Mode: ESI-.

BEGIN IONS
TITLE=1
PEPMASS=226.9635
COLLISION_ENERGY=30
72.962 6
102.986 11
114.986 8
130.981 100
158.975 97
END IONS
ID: Reads as inorganic or metal-containing ion. A better scan would help confirm this.

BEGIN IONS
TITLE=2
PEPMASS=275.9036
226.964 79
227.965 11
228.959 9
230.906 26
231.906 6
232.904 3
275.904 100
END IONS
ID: Reads as inorganic or metal-containing ion.

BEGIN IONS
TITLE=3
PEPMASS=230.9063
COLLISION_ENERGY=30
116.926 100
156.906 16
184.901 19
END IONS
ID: Reads as inorganic or metal-containing ion.

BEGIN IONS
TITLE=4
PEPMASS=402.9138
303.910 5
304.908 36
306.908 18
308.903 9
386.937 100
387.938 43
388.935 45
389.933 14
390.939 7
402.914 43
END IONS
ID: Reads as inorganic or metal-containing ion.

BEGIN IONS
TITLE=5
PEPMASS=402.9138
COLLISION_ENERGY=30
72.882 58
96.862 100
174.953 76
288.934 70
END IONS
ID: Reads as inorganic or metal-containing ion.

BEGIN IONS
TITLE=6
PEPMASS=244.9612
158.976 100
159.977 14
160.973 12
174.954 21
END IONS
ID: Reads as inorganic or metal-containing ion.

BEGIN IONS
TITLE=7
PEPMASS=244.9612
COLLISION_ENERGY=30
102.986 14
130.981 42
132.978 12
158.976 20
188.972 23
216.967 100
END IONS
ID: Reads as inorganic or metal-containing ion.

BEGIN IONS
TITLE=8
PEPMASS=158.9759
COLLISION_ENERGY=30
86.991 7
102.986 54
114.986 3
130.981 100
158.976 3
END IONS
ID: Reads as magnesium adduct ion (MgC3H3O6-).

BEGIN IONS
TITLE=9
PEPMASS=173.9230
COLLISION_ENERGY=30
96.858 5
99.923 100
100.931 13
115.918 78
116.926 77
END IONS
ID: Reads as metal adduct ion.

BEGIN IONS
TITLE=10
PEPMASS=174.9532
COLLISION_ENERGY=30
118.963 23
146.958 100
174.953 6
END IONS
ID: Reads as inorganic or metal-containing ion.

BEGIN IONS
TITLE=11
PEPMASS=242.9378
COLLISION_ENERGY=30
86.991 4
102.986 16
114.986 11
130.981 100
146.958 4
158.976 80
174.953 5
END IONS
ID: Reads as inorganic or metal-containing ion.

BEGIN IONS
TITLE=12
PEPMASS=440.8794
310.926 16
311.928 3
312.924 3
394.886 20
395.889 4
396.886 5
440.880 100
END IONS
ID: Reads as inorganic or metal-containing ion. A better scan would help confirm this.

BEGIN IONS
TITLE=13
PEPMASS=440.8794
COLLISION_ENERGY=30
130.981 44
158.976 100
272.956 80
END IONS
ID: Reads as inorganic or metal-containing ion.

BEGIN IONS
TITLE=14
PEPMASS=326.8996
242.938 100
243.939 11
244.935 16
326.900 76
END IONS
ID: Reads as inorganic or metal-containing ion.

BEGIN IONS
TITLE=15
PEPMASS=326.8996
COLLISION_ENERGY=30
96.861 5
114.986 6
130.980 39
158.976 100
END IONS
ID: Reads as inorganic or metal-containing ion.

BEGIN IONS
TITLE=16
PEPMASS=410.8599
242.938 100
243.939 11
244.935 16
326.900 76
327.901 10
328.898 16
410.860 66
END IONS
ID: Reads as inorganic or metal-containing ion.

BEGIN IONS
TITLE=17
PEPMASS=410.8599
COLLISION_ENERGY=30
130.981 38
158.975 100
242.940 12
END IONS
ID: Reads as inorganic or metal-containing ion.

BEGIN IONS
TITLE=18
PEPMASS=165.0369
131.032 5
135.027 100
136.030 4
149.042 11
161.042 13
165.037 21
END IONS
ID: Tentative formulas, best first: C9H9OS- (score 0.48, explains 64%).

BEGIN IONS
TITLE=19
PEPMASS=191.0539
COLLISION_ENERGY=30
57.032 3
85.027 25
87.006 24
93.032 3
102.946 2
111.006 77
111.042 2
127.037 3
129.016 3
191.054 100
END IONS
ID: Best ion formula, uncertain: C7H11O6-. May be an in-source fragment. Some main peaks are unassigned, so the spectrum may be mixed.

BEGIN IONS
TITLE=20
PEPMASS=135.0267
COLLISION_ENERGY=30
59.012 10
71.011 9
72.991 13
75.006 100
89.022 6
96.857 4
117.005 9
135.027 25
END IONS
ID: Reads as salt cluster ion (C2H8O5Na-).

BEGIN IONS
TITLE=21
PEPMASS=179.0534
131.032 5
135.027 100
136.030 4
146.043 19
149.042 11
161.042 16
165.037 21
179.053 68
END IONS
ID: Tentative formulas, best first: C10H11OS- (score 0.69, explains 72%). Top candidate: [M-H]- of C10H12OS. Under C10H11OS-: fragment formulas: 165.037 C9H9OS-, 161.042 C10H9S-, 149.042 C9H9S-, 135.027 C8H7S-. Precursor loses H2O to 161.042, CH2O to 149.042.

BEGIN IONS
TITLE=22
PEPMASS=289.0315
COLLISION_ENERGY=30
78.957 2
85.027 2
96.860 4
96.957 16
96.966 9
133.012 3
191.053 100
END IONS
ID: Tentative formulas, best first: C7H14O10P- (score 0.39, explains 50%). Precursor loses H3PO4 to 191.053.

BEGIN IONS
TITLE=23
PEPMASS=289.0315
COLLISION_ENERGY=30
96.967 6
191.053 100 C7H11O6- loss of H3PO4
END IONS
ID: Ion C7H14O10P-, likely [M-H]- of C7H15O10P; structure open. Likely class: Organooxygen compounds.
Chance of each structure for C7H15O10P [M-H]-: O=C(O)C(O)CC(O)C(O)C(O)COP(=O)(O)O (in silico) 0.14 | CC(O)(C(=O)O)C(O)C(O)C(O)COP(=O)(O)O (in silico) 0.07 | not listed 0.79

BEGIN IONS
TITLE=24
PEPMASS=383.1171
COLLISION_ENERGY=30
96.862 2
191.054 100 C7H11O6-
END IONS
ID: Best ion formula, uncertain: C14H23O12-.

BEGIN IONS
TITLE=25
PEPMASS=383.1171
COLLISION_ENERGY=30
191.053 100 C7H11O6-
END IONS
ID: Best ion formula, uncertain: C14H23O12-.

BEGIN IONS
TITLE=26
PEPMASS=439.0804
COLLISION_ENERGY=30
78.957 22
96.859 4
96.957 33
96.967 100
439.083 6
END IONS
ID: Reads as inorganic or metal-containing ion.

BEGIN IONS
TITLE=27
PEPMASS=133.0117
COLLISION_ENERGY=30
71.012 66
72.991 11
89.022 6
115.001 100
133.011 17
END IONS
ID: Precursor loses H2O to 115.001, C2H4O2 to 72.991.

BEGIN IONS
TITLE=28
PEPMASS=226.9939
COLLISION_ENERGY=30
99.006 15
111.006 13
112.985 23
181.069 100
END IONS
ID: Best ion formula, uncertain: C5H2F7O2-. Some main peaks are unassigned, so the spectrum may be mixed.

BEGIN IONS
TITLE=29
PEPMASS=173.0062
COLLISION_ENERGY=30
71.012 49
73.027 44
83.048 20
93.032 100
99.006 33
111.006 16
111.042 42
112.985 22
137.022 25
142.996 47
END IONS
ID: Precursor loses CH2O to 142.996, C2H4O2 to 112.985, C2H2O3 to 99.006.

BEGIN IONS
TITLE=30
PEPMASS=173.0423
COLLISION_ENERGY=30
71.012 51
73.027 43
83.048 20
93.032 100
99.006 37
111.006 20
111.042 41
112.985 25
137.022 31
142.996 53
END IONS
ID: Precursor loses 2 H2O to 137.022.
